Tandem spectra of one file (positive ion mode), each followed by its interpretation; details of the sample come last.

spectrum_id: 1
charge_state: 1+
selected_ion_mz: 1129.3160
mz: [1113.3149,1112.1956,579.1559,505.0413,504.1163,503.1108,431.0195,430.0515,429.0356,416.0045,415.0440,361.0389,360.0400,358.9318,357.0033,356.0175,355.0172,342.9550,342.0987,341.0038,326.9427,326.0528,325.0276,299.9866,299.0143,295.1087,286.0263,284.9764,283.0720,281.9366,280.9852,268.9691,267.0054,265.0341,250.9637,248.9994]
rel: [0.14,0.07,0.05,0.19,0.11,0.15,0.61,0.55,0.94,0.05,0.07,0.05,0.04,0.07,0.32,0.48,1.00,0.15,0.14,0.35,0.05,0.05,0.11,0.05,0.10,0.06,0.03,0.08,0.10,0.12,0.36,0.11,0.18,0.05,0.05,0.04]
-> Reads as siloxane background ion. This scan alone may not settle the call. Estimated probability 0.93. RT 25.4 min.

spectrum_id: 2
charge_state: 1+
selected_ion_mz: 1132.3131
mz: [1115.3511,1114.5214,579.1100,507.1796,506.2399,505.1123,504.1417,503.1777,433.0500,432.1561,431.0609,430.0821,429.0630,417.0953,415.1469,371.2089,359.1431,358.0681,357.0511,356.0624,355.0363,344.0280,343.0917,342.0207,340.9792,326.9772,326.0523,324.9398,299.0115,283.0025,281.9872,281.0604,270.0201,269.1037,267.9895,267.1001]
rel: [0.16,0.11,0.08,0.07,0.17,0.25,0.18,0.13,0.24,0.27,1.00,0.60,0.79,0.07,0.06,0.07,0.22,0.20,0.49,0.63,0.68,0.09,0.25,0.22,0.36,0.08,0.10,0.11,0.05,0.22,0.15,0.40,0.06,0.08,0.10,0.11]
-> Reads as siloxane background ion. This scan alone may not settle the call. Estimated probability 0.93. RT 25.4 min.

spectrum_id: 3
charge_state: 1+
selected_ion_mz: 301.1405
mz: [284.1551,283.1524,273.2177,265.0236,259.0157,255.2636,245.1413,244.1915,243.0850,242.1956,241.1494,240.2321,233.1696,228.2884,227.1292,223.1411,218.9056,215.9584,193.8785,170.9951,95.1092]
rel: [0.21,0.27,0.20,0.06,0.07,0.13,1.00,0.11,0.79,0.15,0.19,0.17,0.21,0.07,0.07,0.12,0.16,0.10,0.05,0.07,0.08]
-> Best ion formula, uncertain: C16H22NaO4+. This scan alone may not settle the call. RT 25.5 min.

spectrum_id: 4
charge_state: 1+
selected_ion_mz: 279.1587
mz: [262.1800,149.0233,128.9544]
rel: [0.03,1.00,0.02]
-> Ion C16H23O4+, likely [M+H]+ of C16H22O4; structure open. Class: Benzene and substituted derivatives. This scan alone may not settle the call. Estimated probability 0.82. RT 25.5 min.
Annotated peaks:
  149.0233: C8H5O3+
Possible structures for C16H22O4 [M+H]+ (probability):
  Diisobutyl phthalate, CC(C)COC(=O)c1ccccc1C(=O)OCC(C)C, p=27%
  Dibutyl phthalate, CCCCOC(=O)c1ccccc1C(=O)OCCCC, p=7%
  Octyl hydrogen phthalate, CCCCCCCCOC(=O)c1ccccc1C(=O)O, p=5%
  something else, p=61%

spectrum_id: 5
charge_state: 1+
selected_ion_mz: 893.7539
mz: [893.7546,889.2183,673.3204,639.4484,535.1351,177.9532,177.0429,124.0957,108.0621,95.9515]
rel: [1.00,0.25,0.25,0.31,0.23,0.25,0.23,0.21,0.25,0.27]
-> Ion formula C53H101N2O8+; adduct and structure open. This ion alone may not settle the call. RT 25.6 min.

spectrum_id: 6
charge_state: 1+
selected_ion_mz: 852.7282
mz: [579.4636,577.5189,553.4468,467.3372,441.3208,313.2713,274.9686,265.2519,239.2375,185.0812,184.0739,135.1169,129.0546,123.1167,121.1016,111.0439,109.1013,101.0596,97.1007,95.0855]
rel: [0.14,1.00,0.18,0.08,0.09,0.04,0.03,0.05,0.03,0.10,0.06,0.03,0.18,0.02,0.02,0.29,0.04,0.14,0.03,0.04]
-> Best ion formula, uncertain: C51H98NO8+. RT 25.6 min.
Annotated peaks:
  579.4636: C35H63O6+
  577.5189: C37H69O4+
  553.4468: C33H61O6+
  467.3372: C27H47O6+
  441.3208: C25H45O6+
  265.2519: C18H33O+
  185.0812: C9H13O4+
  129.0546: C6H9O3+
  111.0439: C6H7O2+
  101.0596: C5H9O2+
  95.0855: C7H11+

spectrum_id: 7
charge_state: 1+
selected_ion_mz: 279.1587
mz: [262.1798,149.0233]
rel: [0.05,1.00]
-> Ion C16H23O4+, likely [M+H]+ of C16H22O4; structure open. Class: Benzene and substituted derivatives. Estimated probability 0.78. RT 25.6 min.
Annotated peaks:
  149.0233: C8H5O3+
Possible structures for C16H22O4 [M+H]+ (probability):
  Dibutyl phthalate, CCCCOC(=O)c1ccccc1C(=O)OCCCC, p=27%
  Diisobutyl phthalate, CC(C)COC(=O)c1ccccc1C(=O)OCC(C)C, p=8%
  Octyl hydrogen phthalate, CCCCCCCCOC(=O)c1ccccc1C(=O)O, p=7%
  something else, p=58%

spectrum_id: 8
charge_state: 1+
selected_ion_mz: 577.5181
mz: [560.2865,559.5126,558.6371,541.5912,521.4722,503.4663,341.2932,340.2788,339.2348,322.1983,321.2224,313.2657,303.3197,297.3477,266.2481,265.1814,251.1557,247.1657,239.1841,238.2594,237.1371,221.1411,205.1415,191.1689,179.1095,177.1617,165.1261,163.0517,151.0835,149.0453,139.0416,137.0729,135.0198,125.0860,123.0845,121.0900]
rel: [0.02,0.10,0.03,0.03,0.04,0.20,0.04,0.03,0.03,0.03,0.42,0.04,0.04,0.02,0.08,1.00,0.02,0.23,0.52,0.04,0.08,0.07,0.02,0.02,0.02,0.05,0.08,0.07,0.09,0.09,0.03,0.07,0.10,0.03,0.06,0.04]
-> Best ion formula, uncertain: C37H69O4+. This scan alone may not settle the call. RT 25.7 min.

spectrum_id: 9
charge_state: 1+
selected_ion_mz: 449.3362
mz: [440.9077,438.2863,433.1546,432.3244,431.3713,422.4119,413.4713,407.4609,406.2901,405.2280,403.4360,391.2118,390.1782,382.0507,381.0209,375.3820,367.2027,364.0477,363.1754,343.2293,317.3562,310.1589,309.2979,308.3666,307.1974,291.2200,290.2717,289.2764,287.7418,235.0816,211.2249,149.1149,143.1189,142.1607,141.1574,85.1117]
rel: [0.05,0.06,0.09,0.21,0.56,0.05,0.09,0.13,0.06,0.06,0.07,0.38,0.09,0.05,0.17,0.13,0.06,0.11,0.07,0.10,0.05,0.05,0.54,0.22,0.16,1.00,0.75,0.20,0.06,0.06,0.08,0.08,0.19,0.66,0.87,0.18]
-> Best ion formula, uncertain: C26H45N2O4+. Some main peaks are unassigned, so the spectrum may be mixed. RT 25.8 min.

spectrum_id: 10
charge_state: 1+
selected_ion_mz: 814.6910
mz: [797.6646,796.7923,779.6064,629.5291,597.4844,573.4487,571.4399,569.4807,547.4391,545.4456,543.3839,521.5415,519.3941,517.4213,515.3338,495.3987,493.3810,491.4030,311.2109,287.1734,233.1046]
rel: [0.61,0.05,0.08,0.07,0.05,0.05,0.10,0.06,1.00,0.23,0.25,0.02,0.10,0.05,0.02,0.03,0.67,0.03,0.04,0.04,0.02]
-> Best ion formula, uncertain: C51H92NO6+. RT 25.9 min.

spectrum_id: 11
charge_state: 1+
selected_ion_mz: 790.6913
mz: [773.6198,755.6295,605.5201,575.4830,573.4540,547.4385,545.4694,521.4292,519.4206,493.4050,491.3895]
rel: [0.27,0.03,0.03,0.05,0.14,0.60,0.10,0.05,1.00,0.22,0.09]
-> Ion formula C49H92NO6+; adduct and structure open. This scan alone may not settle the call. Some main peaks are unassigned, so the spectrum may be mixed. RT 26.0 min.

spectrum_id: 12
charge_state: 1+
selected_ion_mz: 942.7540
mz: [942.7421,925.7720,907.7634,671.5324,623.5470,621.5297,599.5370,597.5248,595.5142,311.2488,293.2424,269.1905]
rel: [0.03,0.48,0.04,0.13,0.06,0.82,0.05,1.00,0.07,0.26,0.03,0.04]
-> Best ion formula, uncertain: C61H100NO6+. Estimated probability 0.56. RT 26.1 min.
Annotated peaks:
  599.5370: C40H71O3+
  597.5248: C40H69O3+

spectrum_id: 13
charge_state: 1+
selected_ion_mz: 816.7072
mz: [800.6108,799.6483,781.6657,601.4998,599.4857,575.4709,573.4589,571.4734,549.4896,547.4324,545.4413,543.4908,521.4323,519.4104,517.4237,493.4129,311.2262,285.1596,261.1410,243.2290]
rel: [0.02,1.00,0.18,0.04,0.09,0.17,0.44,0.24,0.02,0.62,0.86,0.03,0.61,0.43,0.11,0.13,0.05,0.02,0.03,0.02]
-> Best ion formula, uncertain: C51H94NO6+. Some main peaks are unassigned, so the spectrum may be mixed. RT 26.2 min.

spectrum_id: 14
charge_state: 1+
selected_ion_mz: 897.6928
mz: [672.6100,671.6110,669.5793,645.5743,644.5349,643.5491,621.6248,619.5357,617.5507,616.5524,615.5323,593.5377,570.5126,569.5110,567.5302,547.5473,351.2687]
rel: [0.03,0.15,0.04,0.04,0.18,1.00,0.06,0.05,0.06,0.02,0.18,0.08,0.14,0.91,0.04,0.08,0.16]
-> Ion formula C57H94NaO6+; adduct and structure open. This scan alone may not settle the call. RT 26.2 min.

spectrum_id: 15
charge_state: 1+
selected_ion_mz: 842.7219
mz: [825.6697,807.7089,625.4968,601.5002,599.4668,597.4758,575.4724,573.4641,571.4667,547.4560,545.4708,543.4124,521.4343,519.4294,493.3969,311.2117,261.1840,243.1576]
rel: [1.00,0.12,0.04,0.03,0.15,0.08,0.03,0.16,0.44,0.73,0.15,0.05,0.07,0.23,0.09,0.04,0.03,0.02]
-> Ion formula C53H96NO6+; adduct and structure open. RT 26.3 min.

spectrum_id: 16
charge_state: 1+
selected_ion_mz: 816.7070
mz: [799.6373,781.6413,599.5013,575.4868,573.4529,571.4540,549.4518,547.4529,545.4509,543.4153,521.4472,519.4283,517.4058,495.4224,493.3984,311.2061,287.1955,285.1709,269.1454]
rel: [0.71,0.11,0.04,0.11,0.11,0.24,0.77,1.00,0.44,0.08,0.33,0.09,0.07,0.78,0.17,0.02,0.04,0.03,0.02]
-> Best ion formula, uncertain: C51H94NO6+. Some main peaks are unassigned, so the spectrum may be mixed. RT 26.3 min.

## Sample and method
Organism: Homo sapiens
Mass spectrometer: LTQ Orbitrap Velos
Study design: Lipidomics of human cell lines to see how Zika virus infection changes host lipids, especially sphingolipids. Huh7 cells were mock or Zika infected for 24 and 48 h, HEK293T cells expressed ZIKV NS4B versus empty vector, and Huh7 cells were treated with sphingolipid synthesis inhibitors versus vehicle.
Sample: treatment: Zika virus infection; time: 24 h post infection; strain: Huh7 cell line; material: cultured cells (lipid extract); method: positive ion mode lipidomics, LC-MS/MS
Title: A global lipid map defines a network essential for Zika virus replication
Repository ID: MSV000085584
